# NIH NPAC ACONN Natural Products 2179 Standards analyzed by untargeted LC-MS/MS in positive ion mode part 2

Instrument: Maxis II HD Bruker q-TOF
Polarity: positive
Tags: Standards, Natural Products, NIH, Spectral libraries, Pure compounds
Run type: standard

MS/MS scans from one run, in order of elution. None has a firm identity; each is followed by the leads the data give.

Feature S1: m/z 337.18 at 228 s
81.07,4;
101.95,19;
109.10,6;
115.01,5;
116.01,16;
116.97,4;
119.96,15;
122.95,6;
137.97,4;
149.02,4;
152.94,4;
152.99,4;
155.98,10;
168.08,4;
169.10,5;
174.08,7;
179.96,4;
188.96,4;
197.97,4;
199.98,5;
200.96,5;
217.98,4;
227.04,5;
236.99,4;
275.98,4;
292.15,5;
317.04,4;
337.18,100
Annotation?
Tentative composition C20H26NaO3+. This ion alone may not settle the call.

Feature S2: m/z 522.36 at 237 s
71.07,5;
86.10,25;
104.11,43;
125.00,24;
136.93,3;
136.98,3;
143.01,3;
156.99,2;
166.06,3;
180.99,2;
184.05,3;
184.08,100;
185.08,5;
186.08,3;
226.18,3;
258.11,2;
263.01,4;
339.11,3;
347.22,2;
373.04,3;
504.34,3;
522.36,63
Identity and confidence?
Tentative composition C26H53NO7P+. This scan alone may not settle the call. Confidence 0.87.

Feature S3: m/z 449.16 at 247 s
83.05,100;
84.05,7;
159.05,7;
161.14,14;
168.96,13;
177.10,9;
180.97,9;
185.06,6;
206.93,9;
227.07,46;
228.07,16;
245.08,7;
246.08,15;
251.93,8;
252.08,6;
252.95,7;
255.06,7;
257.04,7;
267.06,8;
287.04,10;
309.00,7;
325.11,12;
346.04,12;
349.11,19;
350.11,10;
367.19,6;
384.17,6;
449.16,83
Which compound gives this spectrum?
[M+Na]+ of C24H26O7; a weak lead is CC(C)=CC(=O)OC1c2c(ccc3ccc(=O)oc23)OC(C)(C)C1OC(=O)C=C(C)C or something close to it. Class: Coumarins and derivatives. Confidence 0.59.
Possible structures for C24H26O7 [M+Na]+ (probability): CC=C(C)C(=O)OC1c2c(ccc3ccc(=O)oc23)OC(C)(C)C1OC(=O)C(C)=CC, p=0.21; CC(C)=CC(=O)OC1c2c(ccc3ccc(=O)oc23)OC(C)(C)C1OC(=O)C=C(C)C, p=0.12; Calipteryxin, CC=C(C)C(=O)OC1C(OC(=O)C=C(C)C)c2c(ccc3ccc(=O)oc23)OC1(C)C, p=0.07; HY-N12304, CC=C(C)C(=O)OC1c2cc3ccc(=O)oc3cc2OC(C)(C)C1OC(=O)C(C)=CC, p=0.04; none of these, p=0.56

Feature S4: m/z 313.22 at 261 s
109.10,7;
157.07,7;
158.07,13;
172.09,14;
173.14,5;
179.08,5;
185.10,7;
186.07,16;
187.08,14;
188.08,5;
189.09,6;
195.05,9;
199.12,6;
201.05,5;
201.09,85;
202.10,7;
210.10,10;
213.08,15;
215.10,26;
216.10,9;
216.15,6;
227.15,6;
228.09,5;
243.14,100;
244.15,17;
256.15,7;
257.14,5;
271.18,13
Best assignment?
Tentative composition C21H29O2+. This scan alone may not settle the call. Confidence 0.77.

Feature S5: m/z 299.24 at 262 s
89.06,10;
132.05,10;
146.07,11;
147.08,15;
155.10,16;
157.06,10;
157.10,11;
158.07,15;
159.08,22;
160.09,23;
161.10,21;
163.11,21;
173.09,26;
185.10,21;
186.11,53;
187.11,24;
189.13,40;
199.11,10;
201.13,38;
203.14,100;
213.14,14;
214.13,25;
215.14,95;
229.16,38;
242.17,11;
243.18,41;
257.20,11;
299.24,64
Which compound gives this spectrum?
Tentative composition C21H31O+. Confidence 0.54.
Possible structures for C21H30O [M+H]+ (probability): COc1cc2c(cc1C(C)C)C=CC1C(C)(C)CCCC21C, p=0.10; COc1cc2c(cc1C(C)C)CCC(C)=C2CCC=C(C)C, p=0.08; C=C1C(C)CCC2(C)c3cc(OC)c(C(C)C)cc3CCC12, p=0.06; none of these, p=0.76

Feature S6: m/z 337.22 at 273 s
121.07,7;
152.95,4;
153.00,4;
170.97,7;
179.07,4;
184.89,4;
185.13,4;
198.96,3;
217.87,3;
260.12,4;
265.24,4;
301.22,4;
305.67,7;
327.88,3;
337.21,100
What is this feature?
Tentative composition C21H30NaO2+. This ion alone may not settle the call.

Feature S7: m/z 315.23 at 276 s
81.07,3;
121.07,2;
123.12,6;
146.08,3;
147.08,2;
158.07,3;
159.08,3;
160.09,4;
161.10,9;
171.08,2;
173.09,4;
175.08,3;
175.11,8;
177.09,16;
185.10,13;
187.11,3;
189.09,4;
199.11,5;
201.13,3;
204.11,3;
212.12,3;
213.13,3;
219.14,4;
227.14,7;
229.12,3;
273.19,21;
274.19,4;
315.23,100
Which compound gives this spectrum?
Tentative composition C21H31O2+. Confidence 0.56.
Possible structures for C21H30O2 [M+H]+ (probability): O-Methyl sugiyl ether, COc1cc2c(cc1C(C)C)C(=O)CC1C(C)(C)CCCC21C, p=0.14; COC1=CC2C(C)(C)CCCC2(C)c2ccc(O)c(C(C)C)c21, p=0.07; CC(C)c1c(O)c(C=O)cc2c1CCC1C(C)(C)CCCC21C, p=0.04; none of these, p=0.75

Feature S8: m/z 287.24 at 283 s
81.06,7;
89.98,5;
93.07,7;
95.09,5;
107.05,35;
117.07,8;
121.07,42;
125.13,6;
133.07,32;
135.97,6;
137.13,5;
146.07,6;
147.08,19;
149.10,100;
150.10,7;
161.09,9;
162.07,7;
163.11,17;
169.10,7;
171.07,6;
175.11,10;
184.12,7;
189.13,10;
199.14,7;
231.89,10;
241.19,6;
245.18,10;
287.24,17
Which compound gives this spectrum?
[M+H]+ of C20H30O; a weak lead is 14-Isopropylpodocarpa-8,11,13-trien-13-ol, CC(C)c1c(O)ccc2c1CCC1C(C)(C)CCCC21C or something close to it. Confidence 0.58.
Possible structures for C20H30O [M+H]+ (probability): 14-Isopropylpodocarpa-8,11,13-trien-13-ol, CC(C)c1c(O)ccc2c1CCC1C(C)(C)CCCC21C, p=0.38; CCCc1c(O)ccc2c1CCC1C(C)(C)CCCC21C, p=0.17; Ferruginol, CC(C)c1cc2c(cc1O)C1(C)CCCC(C)(C)C1CC2, p=0.12; CC(C)c1ccc2c(c1O)CCC1C(C)(C)CCCC21C, p=0.05; none of these, p=0.28

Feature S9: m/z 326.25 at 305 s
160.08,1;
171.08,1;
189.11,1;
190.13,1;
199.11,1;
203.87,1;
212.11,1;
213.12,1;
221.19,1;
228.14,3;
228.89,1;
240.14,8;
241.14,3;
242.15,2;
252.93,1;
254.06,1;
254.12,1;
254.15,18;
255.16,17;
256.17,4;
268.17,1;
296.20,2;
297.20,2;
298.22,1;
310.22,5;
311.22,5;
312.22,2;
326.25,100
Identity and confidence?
Tentative composition C22H32NO+. Confidence 0.52.
Possible structures for C22H31NO [M+H]+ (probability): 2-cyclohexyl-4-hexyl-6-methoxyquinoline, CCCCCCc1cc(C2CCCCC2)nc2ccc(OC)cc12, p=0.05; 1,2,2,3,3,4,5,6,8,9-decamethylbenzo[de]quinolin-7-ol, Cc1c(C)c2c3c(c(C)c(C)c(O)c3c1C)N(C)C(C)(C)C2(C)C, p=0.03; 1,2,2,3,3,4,5,7,8,9-decamethylbenzo[de]quinolin-6-ol, Cc1c(C)c2c3c(c(C)c(C)c(O)c3c1C)C(C)(C)C(C)(C)N2C, p=0.03; none of these, p=0.89
